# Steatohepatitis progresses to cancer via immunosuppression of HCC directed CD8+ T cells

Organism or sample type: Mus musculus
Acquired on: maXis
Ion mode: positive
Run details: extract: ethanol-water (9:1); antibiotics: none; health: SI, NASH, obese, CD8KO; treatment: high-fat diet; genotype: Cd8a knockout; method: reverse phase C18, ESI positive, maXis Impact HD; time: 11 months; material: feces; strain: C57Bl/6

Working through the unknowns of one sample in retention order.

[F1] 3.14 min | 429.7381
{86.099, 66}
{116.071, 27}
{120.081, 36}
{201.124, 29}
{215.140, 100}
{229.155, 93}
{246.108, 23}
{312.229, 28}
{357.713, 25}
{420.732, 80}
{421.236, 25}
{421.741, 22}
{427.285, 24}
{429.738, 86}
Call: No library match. Formula: undetermined. By mass alone: 120.081 C8H10N+, 116.071 C5H10NO2+. Commonly read as 120.081 (phenylalanine immonium), though other structures fit.

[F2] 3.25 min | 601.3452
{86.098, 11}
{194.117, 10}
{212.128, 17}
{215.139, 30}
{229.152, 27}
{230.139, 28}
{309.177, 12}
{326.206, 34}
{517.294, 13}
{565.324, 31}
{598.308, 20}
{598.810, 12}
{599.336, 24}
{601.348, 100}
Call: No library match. Formula: undetermined.

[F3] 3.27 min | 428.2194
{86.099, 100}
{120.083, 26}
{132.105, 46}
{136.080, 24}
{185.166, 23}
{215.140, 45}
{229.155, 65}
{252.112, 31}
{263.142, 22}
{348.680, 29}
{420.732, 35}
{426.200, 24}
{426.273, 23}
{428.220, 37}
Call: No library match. Formula: undetermined.

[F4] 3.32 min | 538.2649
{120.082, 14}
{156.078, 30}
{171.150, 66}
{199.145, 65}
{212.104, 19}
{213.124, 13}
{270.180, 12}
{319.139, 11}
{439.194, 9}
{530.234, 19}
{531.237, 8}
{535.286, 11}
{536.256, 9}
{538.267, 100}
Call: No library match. Formula: undetermined. By mass alone: 171.150 C9H19N2O+, 156.078 C6H10N3O2+.

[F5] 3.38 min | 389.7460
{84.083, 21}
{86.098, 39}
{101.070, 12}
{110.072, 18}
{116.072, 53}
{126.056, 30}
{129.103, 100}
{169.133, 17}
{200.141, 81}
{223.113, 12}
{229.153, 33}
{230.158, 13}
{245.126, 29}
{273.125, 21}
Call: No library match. Formula: undetermined. By mass alone: 129.103 C6H13N2O+, 126.056 C6H8NO2+, 110.072 C5H8N3+. Commonly read as 110.072 (histidine immonium), though other structures fit.

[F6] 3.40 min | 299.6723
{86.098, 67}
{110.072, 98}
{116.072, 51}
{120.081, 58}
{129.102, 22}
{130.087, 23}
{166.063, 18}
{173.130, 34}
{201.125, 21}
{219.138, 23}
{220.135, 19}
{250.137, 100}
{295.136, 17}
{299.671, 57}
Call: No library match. Formula: undetermined.

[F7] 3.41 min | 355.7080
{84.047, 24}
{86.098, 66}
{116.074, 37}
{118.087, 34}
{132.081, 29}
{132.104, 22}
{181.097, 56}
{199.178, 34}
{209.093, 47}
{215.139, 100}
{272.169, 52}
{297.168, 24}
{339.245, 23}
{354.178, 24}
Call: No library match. Formula: undetermined. By mass alone: 132.081 C9H10N+, 118.087 C5H12NO2+.

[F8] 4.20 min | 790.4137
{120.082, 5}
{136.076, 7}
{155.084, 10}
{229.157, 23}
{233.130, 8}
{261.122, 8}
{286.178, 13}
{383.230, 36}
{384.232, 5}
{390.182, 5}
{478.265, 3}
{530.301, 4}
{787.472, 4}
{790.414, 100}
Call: Main product ions: 478.265 C18H36N7O8+, 233.130 C13H17N2O2+, 136.076 C8H10NO+. Tentatively CCC(C)C(NC(=O)C1CCCN1C(=O)CNC(=O)C1CCCN1C(=O)C(Cc1ccccc1)NC(=O)C1CCCN1C(=O)C(N)Cc1ccc(O)cc1)C(=O)O or a related isomer (C41H55N7O9, [M+H]+).
Ranked candidates for C41H55N7O9 [M+H]+: CCC(C)C(NC(=O)C1CCCN1C(=O)CNC(=O)C1CCCN1C(=O)C(Cc1ccccc1)NC(=O)C1CCCN1C(=O)C(N)Cc1ccc(O)cc1)C(=O)O (0.67); none of these (0.33)
